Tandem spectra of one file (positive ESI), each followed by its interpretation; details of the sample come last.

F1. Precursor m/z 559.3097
Masse 84.045, Int. 27 "C4H6NO+" / Masse 86.097, Int. 37 "C5H12N+" / Masse 90.055, Int. 10 "C3H8NO2+" / Masse 101.071, Int. 77 "C4H9N2O+" / Masse 141.103, Int. 7 "C7H13N2O+" / Masse 156.102, Int. 8 "C8H14NO2+" / Masse 183.114, Int. 3 / Masse 196.145, Int. 10 "C10H18N3O+" / Masse 197.128, Int. 13 "C10H17N2O2+" / Masse 201.124, Int. 100 "C9H17N2O3+" / Masse 214.155, Int. 6 "C10H20N3O2+" / Masse 224.140, Int. 6 "C11H18N3O2+" / Masse 225.124, Int. 4 / Masse 229.119, Int. 36 "C10H17N2O4+" / Masse 242.150, Int. 9 "C11H20N3O3+" / Masse 246.146, Int. 11 "C10H20N3O4+" / Masse 270.146, Int. 4 / Masse 313.188, Int. 12 "C14H25N4O4+" / Masse 314.170, Int. 5 "C14H24N3O5+" / Masse 331.200, Int. 6 / Masse 357.177, Int. 50 "C15H25N4O6+" / Masse 470.261, Int. 10 "C21H36N5O7+ (loss of C3H7NO2)"
Call: Ion C24H43N6O9+, likely [M+H]+ of C24H42N6O9; structure open. Confidence 0.80. RT 4.1 min.
Possible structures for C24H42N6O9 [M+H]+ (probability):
  0.10 CC(C)CC(NC(=O)C(N)CC(=O)O)C(=O)NC(CCC(N)=O)C(=O)NC(CC(C)C)C(=O)NC(C)C(=O)O (in silico)
  0.90 not listed

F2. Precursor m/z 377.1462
Masse 75.044, Int. 2 / Masse 81.034, Int. 2 / Masse 84.045, Int. 4 "C4H6NO+" / Masse 84.081, Int. 3 / Masse 86.097, Int. 7 "C5H12N+" / Masse 99.044, Int. 5 "C5H7O2+" / Masse 110.071, Int. 2 / Masse 120.081, Int. 3 / Masse 130.050, Int. 3 / Masse 167.089, Int. 5 / Masse 172.087, Int. 8 "C10H10N3+" / Masse 184.116, Int. 5 / Masse 198.149, Int. 3 / Masse 200.082, Int. 2 / Masse 202.126, Int. 6 / Masse 216.078, Int. 5 "C11H10N3O2+" / Masse 243.088, Int. 93 "C12H11N4O2+" / Masse 248.132, Int. 38 / Masse 297.163, Int. 3 / Masse 314.143, Int. 2 / Masse 359.134, Int. 6 "C17H19N4O5+ (loss of H2O)" / Masse 377.146, Int. 100 "C17H21N4O6+ precursor"
Call: Tentatively Riboflavin, Cc1cc2nc3c(=O)[nH]c(=O)nc-3n(CC(O)C(O)C(O)CO)c2cc1C (C17H20N4O6, [M+H]+). Class: Pteridines and derivatives. Confidence 0.61. RT 3.8 min.
Possible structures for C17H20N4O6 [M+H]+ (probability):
  0.61 Riboflavin, Cc1cc2nc3c(=O)[nH]c(=O)nc-3n(CC(O)C(O)C(O)CO)c2cc1C
  0.07 Cc1ccc2c(nc3c(=O)[nH]c(=O)nc-3n2CC(O)C(O)C(O)CO)c1C
  0.04 C=c1nc2c(c(=O)[nH]1)=Nc1cc(C)c(O)cc1N2CC(O)C(O)C(O)CO
  0.28 not listed

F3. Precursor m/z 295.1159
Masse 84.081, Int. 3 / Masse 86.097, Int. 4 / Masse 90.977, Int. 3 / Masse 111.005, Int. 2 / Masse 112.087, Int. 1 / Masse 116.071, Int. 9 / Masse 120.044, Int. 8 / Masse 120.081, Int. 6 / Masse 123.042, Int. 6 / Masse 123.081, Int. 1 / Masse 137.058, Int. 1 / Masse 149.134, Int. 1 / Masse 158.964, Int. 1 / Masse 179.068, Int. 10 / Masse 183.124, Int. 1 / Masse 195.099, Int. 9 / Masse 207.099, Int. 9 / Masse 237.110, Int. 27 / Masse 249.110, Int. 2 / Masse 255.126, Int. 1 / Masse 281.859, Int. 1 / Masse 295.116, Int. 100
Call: By mass alone: 120.081 C8H10N+, 116.071 C5H10NO2+, 86.097 C5H12N+, 84.081 C5H10N+. No confident formula. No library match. RT 4.1 min.

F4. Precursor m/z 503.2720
Masse 82.871, Int. 1 / Masse 84.045, Int. 7 "C4H6NO+" / Masse 84.081, Int. 4 / Masse 86.097, Int. 100 "C5H12N+" / Masse 102.055, Int. 11 "C4H8NO2+" / Masse 129.102, Int. 4 / Masse 130.050, Int. 4 / Masse 132.102, Int. 5 "C6H14NO2+" / Masse 141.066, Int. 2 / Masse 148.061, Int. 21 "C5H10NO4+" / Masse 197.128, Int. 10 "C10H17N2O2+" / Masse 215.139, Int. 41 "C10H19N2O3+" / Masse 225.124, Int. 3 / Masse 243.134, Int. 61 "C11H19N2O4+" / Masse 259.095, Int. 1 / Masse 261.145, Int. 51 "C11H21N2O5+" / Masse 356.219, Int. 4 "C17H30N3O5+" / Masse 372.176, Int. 3 / Masse 390.187, Int. 2 / Masse 503.266, Int. 4 "C22H39N4O9+ precursor"
Call: [M+H]+ of C22H38N4O9; a weak lead is CC(C)CC(N)C(=O)NC(CCC(=O)O)C(=O)NC(CCC(=O)O)C(=O)NC(CC(C)C)C(=O)O or something close to it. Class: Polypeptides. Confidence 0.52. RT 3.9 min.
Possible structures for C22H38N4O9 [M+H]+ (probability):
  0.34 CC(C)CC(N)C(=O)NC(CCC(=O)O)C(=O)NC(CCC(=O)O)C(=O)NC(CC(C)C)C(=O)O
  0.66 not listed

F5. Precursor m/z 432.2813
Masse 86.097, Int. 15 / Masse 87.044, Int. 5 "C4H7O2+" / Masse 87.100, Int. 3 / Masse 89.060, Int. 100 "C4H9O2+ (piece *CCOCCO)" / Masse 130.065, Int. 4 / Masse 131.070, Int. 2 / Masse 132.081, Int. 2 / Masse 133.086, Int. 66 "C6H13O3+ (piece *CCOCCOCCO)" / Masse 144.081, Int. 3 / Masse 159.092, Int. 9 / Masse 170.060, Int. 4 / Masse 177.112, Int. 19 "C8H17O4+ (piece *CCOCCOCCOCCO)" / Masse 187.086, Int. 5 / Masse 200.144, Int. 5 "C14H18N+" / Masse 201.123, Int. 2 / Masse 221.139, Int. 3 / Masse 227.154, Int. 3 / Masse 255.150, Int. 8 / Masse 272.176, Int. 20 / Masse 300.171, Int. 5 / Masse 327.202, Int. 3 / Masse 415.255, Int. 20 "C18H39O10+ (loss of NH3)"
Call: [M+NH4]+ of C18H38O10, probably Nonaethylene glycol, OCCOCCOCCOCCOCCOCCOCCOCCOCCO. Confidence 0.84. RT 3.9 min.
Possible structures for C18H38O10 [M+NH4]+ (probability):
  0.84 Nonaethylene glycol, OCCOCCOCCOCCOCCOCCOCCOCCOCCO
  0.16 not listed

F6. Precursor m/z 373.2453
Masse 83.061, Int. 3 / Masse 84.045, Int. 5 "C4H6NO+" / Masse 86.097, Int. 100 "C5H12N+" / Masse 101.071, Int. 2 / Masse 129.066, Int. 2 / Masse 131.118, Int. 21 "C6H15N2O+" / Masse 132.102, Int. 9 "C6H14NO2+" / Masse 166.087, Int. 1 / Masse 196.145, Int. 6 "C10H18N3O+" / Masse 197.129, Int. 13 "C10H17N2O2+" / Masse 208.097, Int. 5 / Masse 214.155, Int. 4 "C10H20N3O2+" / Masse 224.140, Int. 1 / Masse 225.124, Int. 12 "C11H17N2O3+" / Masse 242.150, Int. 49 "C11H20N3O3+" / Masse 243.134, Int. 11 "C11H19N2O4+" / Masse 260.161, Int. 7 "C11H22N3O4+" / Masse 355.235, Int. 3 / Masse 356.218, Int. 1 / Masse 373.245, Int. 3 "C17H33N4O5+ precursor"
Call: [M+H]+ of C17H32N4O5; a weak lead is Gln-Leu-Ile, CCC(C)C(NC(=O)C(CC(C)C)NC(=O)C(N)CCC(N)=O)C(=O)O or something close to it. Confidence 0.51. RT 4.1 min.

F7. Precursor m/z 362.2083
Masse 84.081, Int. 3 / Masse 86.096, Int. 6 "C5H12N+" / Masse 110.072, Int. 1 / Masse 116.071, Int. 100 "C5H10NO2+" / Masse 120.081, Int. 90 "C8H10N+" / Masse 129.102, Int. 2 / Masse 219.150, Int. 67 "C13H19N2O+" / Masse 247.121, Int. 2 / Masse 247.145, Int. 24 "C14H19N2O2+" / Masse 263.139, Int. 9 "C14H19N2O3+ (loss of C5H9NO)"
Call: [M+H]+ of C19H27N3O4; a weak lead is Phe-Val-Pro, CC(C)C(NC(=O)C(N)Cc1ccccc1)C(=O)N1CCCC1C(=O)O or something close to it. Class: Carboxylic acids and derivatives. Confidence 0.51. RT 3.8 min.
Possible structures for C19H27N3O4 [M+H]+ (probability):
  0.09 Phe-Val-Pro, CC(C)C(NC(=O)C(N)Cc1ccccc1)C(=O)N1CCCC1C(=O)O
  0.07 Val-Phe-Pro, CC(C)C(N)C(=O)NC(Cc1ccccc1)C(=O)N1CCCC1C(=O)O
  0.84 not listed

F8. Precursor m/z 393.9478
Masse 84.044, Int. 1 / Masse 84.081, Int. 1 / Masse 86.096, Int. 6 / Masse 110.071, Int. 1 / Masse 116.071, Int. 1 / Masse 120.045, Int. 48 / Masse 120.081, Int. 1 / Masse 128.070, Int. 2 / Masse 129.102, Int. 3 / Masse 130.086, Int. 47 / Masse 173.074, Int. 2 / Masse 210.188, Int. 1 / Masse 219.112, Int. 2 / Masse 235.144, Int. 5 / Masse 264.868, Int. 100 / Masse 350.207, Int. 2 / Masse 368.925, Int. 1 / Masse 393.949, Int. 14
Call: By mass alone: 130.086 C6H12NO2+, 86.096 C5H12N+. No confident formula. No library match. RT 4.1 min.

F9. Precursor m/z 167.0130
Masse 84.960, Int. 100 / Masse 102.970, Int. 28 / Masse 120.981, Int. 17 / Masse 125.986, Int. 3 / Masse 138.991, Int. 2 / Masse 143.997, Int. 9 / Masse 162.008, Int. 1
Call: Likely inorganic or metal-containing ion. Confidence 0.80. RT 4.1 min.

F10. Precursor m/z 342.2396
Masse 84.081, Int. 1 / Masse 86.097, Int. 83 "C5H12N+" / Masse 116.071, Int. 100 "C5H10NO2+" / Masse 199.181, Int. 51 "C11H23N2O+" / Masse 227.176, Int. 17 "C12H23N2O2+" / Masse 229.155, Int. 3
Call: [M+H]+ of C17H31N3O4; a weak lead is Ile-Ile-Pro, CCC(C)C(N)C(=O)NC(C(=O)N1CCCC1C(=O)O)C(C)CC or something close to it. Confidence 0.53. RT 3.9 min.
Possible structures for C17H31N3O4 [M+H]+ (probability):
  0.25 Ile-Ile-Pro, CCC(C)C(N)C(=O)NC(C(=O)N1CCCC1C(=O)O)C(C)CC
  0.08 Ile-Leu-Pro, CCC(C)C(N)C(=O)NC(CC(C)C)C(=O)N1CCCC1C(=O)O
  0.05 Leu-Ile-Pro, CCC(C)C(NC(=O)C(N)CC(C)C)C(=O)N1CCCC1C(=O)O
  0.05 Leu-Leu-Pro, CC(C)CC(N)C(=O)NC(CC(C)C)C(=O)N1CCCC1C(=O)O
  0.57 not listed

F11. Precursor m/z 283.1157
Masse 84.081, Int. 4 / Masse 86.096, Int. 6 / Masse 89.060, Int. 6 "C4H9O2+" / Masse 109.065, Int. 10 "C7H9O+" / Masse 110.071, Int. 7 / Masse 120.081, Int. 5 / Masse 123.042, Int. 9 "C5H8NaO2+" / Masse 125.021, Int. 5 "C4H6NaO3+" / Masse 156.077, Int. 4 / Masse 169.086, Int. 6 "C9H13O3+" / Masse 177.089, Int. 5 "C9H14NaO2+" / Masse 179.068, Int. 4 "C8H12NaO3+" / Masse 179.106, Int. 4 / Masse 195.150, Int. 11 / Masse 209.079, Int. 83 "C9H14NaO4+ (loss of C3H6O2)" / Masse 210.068, Int. 5 / Masse 225.076, Int. 5 / Masse 225.111, Int. 5 / Masse 251.088, Int. 7 "C11H16NaO5+ (loss of CH4O)" / Masse 265.104, Int. 6 "C12H18NaO5+ (loss of H2O)" / Masse 265.143, Int. 6 / Masse 283.116, Int. 100 "C12H20NaO6+ precursor"
Call: Ion C12H20NaO6+, likely [M+Na]+ of C12H20O6; structure open. A better scan would help confirm this. Confidence 0.92. RT 4.3 min.
Possible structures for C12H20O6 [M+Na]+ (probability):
  0.22 1,2,3-tripropanoylglycerol, CCC(=O)OCC(COC(=O)CC)OC(=O)CC
  0.78 not listed

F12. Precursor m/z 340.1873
Masse 84.045, Int. 4 "C4H6NO+" / Masse 86.097, Int. 15 "C5H12N+" / Masse 116.071, Int. 100 "C5H10NO2+" / Masse 120.081, Int. 1 / Masse 129.066, Int. 2 / Masse 141.066, Int. 2 / Masse 153.139, Int. 3 / Masse 181.134, Int. 22 "C10H17N2O+" / Masse 195.150, Int. 5 "C11H19N2O+" / Masse 197.129, Int. 19 "C10H17N2O2+" / Masse 209.129, Int. 4 / Masse 225.124, Int. 2 / Masse 340.192, Int. 2
Call: [M+H]+ of C16H25N3O5; a weak lead is CCC(C)C(NC(=O)C1CCC(=O)N1)C(=O)N1CCCC1C(=O)O or something close to it. Confidence 0.57. RT 4.4 min.
Possible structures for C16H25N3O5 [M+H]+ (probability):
  0.57 CCC(C)C(NC(=O)C1CCC(=O)N1)C(=O)N1CCCC1C(=O)O
  0.11 CC(C)CC(NC(=O)C1CCC(=O)N1)C(=O)N1CCCC1C(=O)O
  0.32 not listed

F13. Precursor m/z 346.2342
Masse 84.045, Int. 3 / Masse 86.097, Int. 100 "C5H12N+" / Masse 87.056, Int. 2 / Masse 101.071, Int. 6 "C4H9N2O+" / Masse 120.081, Int. 2 / Masse 125.107, Int. 2 / Masse 129.102, Int. 1 / Masse 132.102, Int. 13 "C6H14NO2+" / Masse 133.061, Int. 7 "C4H9N2O3+" / Masse 142.123, Int. 21 "C8H16NO+" / Masse 143.118, Int. 2 / Masse 152.107, Int. 4 / Masse 169.133, Int. 5 "C9H17N2O+" / Masse 187.144, Int. 98 "C9H19N2O2+" / Masse 197.128, Int. 7 "C10H17N2O2+" / Masse 215.139, Int. 54 "C10H19N2O3+" / Masse 233.150, Int. 42 "C10H21N2O4+" / Masse 233.174, Int. 2 / Masse 243.135, Int. 2 / Masse 245.187, Int. 2 / Masse 328.223, Int. 4 "C16H30N3O4+ (loss of H2O)" / Masse 346.234, Int. 3 "C16H32N3O5+ precursor"
Call: [M+H]+ of C16H31N3O5; a weak lead is Thr-Leu-Ile, CCC(C)C(NC(=O)C(CC(C)C)NC(=O)C(N)C(C)O)C(=O)O or something close to it. Class: Polypeptides. Confidence 0.52. RT 4.2 min.
Possible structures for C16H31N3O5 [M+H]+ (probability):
  0.13 Thr-Ile-Ile, CCC(C)C(NC(=O)C(NC(=O)C(N)C(C)O)C(C)CC)C(=O)O
  0.07 Thr-Ile-Leu, CCC(C)C(NC(=O)C(N)C(C)O)C(=O)NC(CC(C)C)C(=O)O
  0.05 Thr-Leu-Ile, CCC(C)C(NC(=O)C(CC(C)C)NC(=O)C(N)C(C)O)C(=O)O
  0.75 not listed

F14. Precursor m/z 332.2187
Masse 86.097, Int. 31 "C5H12N+" / Masse 87.055, Int. 6 "C3H7N2O+" / Masse 105.066, Int. 2 / Masse 128.107, Int. 7 "C7H14NO+" / Masse 132.102, Int. 4 "C6H14NO2+" / Masse 173.129, Int. 100 "C8H17N2O2+" / Masse 201.123, Int. 20 "C9H17N2O3+" / Masse 219.134, Int. 3
Call: [M+H]+ of C15H29N3O5; a weak lead is Ser-Ile-Leu, CCC(C)C(NC(=O)C(N)CO)C(=O)NC(CC(C)C)C(=O)O or something close to it. Class: Carboxylic acids and derivatives. Confidence 0.51. RT 4.0 min.
Possible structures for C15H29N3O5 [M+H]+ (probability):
  0.16 Ser-Ile-Ile, CCC(C)C(NC(=O)C(NC(=O)C(N)CO)C(C)CC)C(=O)O
  0.10 Ser-Ile-Leu, CCC(C)C(NC(=O)C(N)CO)C(=O)NC(CC(C)C)C(=O)O
  0.04 Ser-Leu-Leu, CC(C)CC(NC(=O)C(CC(C)C)NC(=O)C(N)CO)C(=O)O
  0.04 Ser-Leu-Ile, CCC(C)C(NC(=O)C(CC(C)C)NC(=O)C(N)CO)C(=O)O
  0.66 not listed

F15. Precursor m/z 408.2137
Masse 84.045, Int. 3 / Masse 84.081, Int. 2 / Masse 86.097, Int. 56 "C5H12N+" / Masse 102.055, Int. 2 / Masse 110.071, Int. 1 / Masse 120.081, Int. 100 "C8H10N+" / Masse 121.085, Int. 1 / Masse 129.102, Int. 3 / Masse 130.050, Int. 2 / Masse 148.061, Int. 13 "C5H10NO4+" / Masse 233.165, Int. 56 "C14H21N2O+" / Masse 261.160, Int. 17 "C15H21N2O2+" / Masse 261.194, Int. 1 / Masse 295.129, Int. 20 "C14H19N2O5+"
Call: Ion C20H30N3O6+, likely [M+H]+ of C20H29N3O6; structure open. Class: Polypeptides. Confidence 1.00. RT 3.7 min.
Possible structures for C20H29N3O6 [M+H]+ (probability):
  0.28 Leu-Phe-Glu, CC(C)CC(N)C(=O)NC(Cc1ccccc1)C(=O)NC(CCC(=O)O)C(=O)O
  0.17 Ile-Phe-Glu, CCC(C)C(N)C(=O)NC(Cc1ccccc1)C(=O)NC(CCC(=O)O)C(=O)O
  0.55 not listed

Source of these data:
Source given for the study: Coral
Instrument: Q Exactive
Study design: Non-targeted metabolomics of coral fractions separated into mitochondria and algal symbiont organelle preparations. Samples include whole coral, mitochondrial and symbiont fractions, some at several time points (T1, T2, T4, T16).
Data set: Coral Organelles
